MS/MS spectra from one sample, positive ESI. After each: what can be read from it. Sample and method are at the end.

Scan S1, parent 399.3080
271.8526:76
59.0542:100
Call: Tentative composition C21H44NaO5+. A better scan would help confirm this. Some main peaks are unassigned, so the spectrum may be mixed. RT 9.1 min.

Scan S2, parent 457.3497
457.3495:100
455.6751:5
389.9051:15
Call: Tentative composition C24H50NaO6+. A better scan would help confirm this. RT 9.5 min.

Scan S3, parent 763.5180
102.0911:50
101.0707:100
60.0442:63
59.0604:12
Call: Low-mass fragments fit 101.0707 C4H9N2O+, 60.0442 C2H6NO+, 59.0604 C2H7N2+. No formula scored well. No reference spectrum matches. RT 8.7 min.

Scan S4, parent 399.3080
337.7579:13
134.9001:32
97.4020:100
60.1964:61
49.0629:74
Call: Tentative composition C21H44NaO5+. A better scan would help confirm this. Some main peaks are unassigned, so the spectrum may be mixed. RT 9.2 min.

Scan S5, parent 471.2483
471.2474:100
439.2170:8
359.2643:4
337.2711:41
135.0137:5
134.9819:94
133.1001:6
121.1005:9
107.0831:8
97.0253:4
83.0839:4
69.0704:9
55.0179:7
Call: [M+Na]+ of C22H41O7P; a weak lead is CCCCCC=CCC=CCCCCCCCC(=O)OCC(O)COP(=O)(O)OC or something close to it. Class: Glycerophospholipids. (p = 0.51). RT 9.8 min.
Assigned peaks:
  55.0179 = C3H3O+
  69.0704 = C5H9+
  97.0253 = C3H6NaO2+
  121.1005 = C9H13+
  133.1001 = C10H13+
  134.9819 = CH5NaO4P+
  471.2474 = precursor
Chance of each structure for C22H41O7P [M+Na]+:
  CCCCCC=CCC=CCCCCCCCC(=O)OCC(O)COP(=O)(O)OC: 0.26
  CCCCCC=CCC=CCCCCCCCC(=O)OC(CO)COP(=O)(O)OC (in silico): 0.05
  not listed: 0.69

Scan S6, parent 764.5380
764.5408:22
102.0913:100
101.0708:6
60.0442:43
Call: Low-mass fragments fit 101.0708 C4H9N2O+, 60.0442 C2H6NO+. No formula scored well. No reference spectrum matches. RT 8.6 min.

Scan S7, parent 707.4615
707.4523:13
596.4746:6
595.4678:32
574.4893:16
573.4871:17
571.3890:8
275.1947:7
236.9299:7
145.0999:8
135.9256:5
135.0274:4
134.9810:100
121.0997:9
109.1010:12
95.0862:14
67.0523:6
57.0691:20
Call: Tentative composition C38H69NaO8P+. (p = 0.56). RT 9.8 min.
Assigned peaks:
  57.0691 = C4H9+
  95.0862 = C7H11+
  109.1010 = C8H13+
  121.0997 = C9H13+
  134.9810 = CH5NaO4P+
  135.0274 = C4H7O5+
  145.0999 = C11H13+
  707.4523 = precursor
Chance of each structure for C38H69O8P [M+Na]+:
  CCCC=CCCCCCCCC(=O)OCC(COP(=O)(O)OC)OC(=O)CCCCCCCCCC=CCC=CCCCCCC: 0.08
  CCCCC=CCC=CCCCCCCCC(=O)OC(COC(=O)CCCCCCCC=CCCCCCC)COP(=O)(O)OCC: 0.05
  CCCC=CCC=CCCCCCCCC(=O)OC(COC(=O)CCCCCCCC=CCCCCCCCC)COP(=O)(O)OC: 0.04
  CCCCC=CCC=CCCCCCCCC(=O)OC(COC(=O)CCCCCCCC=CCCCCCCC)COP(=O)(O)OC: 0.04
  not listed: 0.79

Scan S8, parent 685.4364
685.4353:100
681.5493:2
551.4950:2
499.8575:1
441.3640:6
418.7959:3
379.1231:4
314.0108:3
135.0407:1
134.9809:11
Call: [M+Na]+ of C42H63O4P, probably Tris(2,4-di-tert-butylphenyl)phosphate, CC(C)(C)c1ccc(OP(=O)(Oc2ccc(C(C)(C)C)cc2C(C)(C)C)Oc2ccc(C(C)(C)C)cc2C(C)(C)C)c(C(C)(C)C)c1. Class: Organic phosphoric acids and derivatives. Another ion of the same compound would help confirm this. (p = 0.86). RT 8.7 min.
Assigned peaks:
  134.9809 = CH5NaO4P+
  685.4353 = precursor

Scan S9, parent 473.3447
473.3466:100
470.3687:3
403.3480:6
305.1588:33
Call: Tentative composition C24H50NaO7+. A better scan would help confirm this. RT 8.7 min.

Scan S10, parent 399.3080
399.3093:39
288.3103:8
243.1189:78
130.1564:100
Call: Tentative composition C21H44NaO5+. A better scan would help confirm this. RT 9.3 min.

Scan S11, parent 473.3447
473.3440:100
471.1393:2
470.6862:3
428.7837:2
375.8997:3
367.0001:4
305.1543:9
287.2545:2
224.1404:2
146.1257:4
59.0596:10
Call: Tentative composition C24H50NaO7+. RT 9.1 min.

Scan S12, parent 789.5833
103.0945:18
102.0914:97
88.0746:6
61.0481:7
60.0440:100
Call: Low-mass fragments fit 88.0746 C4H10NO+, 60.0440 C2H6NO+. No formula scored well. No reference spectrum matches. RT 9.7 min.

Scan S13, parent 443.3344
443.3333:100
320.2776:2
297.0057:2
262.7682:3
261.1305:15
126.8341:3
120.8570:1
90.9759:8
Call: Tentative composition C23H48NaO6+. A better scan would help confirm this. RT 9.7 min.

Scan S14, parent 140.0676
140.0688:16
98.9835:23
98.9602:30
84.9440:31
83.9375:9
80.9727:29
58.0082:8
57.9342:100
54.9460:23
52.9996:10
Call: Tentative composition C5H11NNaO2+. A better scan would help confirm this. Some main peaks are unassigned, so the spectrum may be mixed. RT 9.9 min.

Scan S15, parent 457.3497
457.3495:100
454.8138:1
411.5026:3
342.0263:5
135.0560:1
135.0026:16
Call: Tentative composition C24H50NaO6+. A better scan would help confirm this. RT 9.0 min.

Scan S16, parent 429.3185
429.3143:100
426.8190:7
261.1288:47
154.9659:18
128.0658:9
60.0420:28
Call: The ion is C22H46NaO6+. A better scan would help confirm this. RT 9.7 min.

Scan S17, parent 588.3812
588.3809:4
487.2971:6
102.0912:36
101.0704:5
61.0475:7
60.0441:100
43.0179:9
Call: Low-mass fragments fit 101.0704 C4H9N2O+, 60.0441 C2H6NO+, 43.0179 C2H3O+. No formula scored well. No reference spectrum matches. RT 8.9 min.

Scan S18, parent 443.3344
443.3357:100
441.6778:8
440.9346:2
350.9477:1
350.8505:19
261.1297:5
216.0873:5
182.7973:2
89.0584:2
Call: Tentative composition C23H48NaO6+. A better scan would help confirm this. RT 9.3 min.

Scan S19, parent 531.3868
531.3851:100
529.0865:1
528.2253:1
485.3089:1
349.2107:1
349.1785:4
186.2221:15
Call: The ion is C27H56NaO8+. Another ion of the same compound would help confirm this. RT 9.3 min.

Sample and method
Species: Thapsia garganica
Preparation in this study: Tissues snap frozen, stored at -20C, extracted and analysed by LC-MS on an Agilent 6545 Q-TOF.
Project: Thapsia Chemical Defense
Keywords: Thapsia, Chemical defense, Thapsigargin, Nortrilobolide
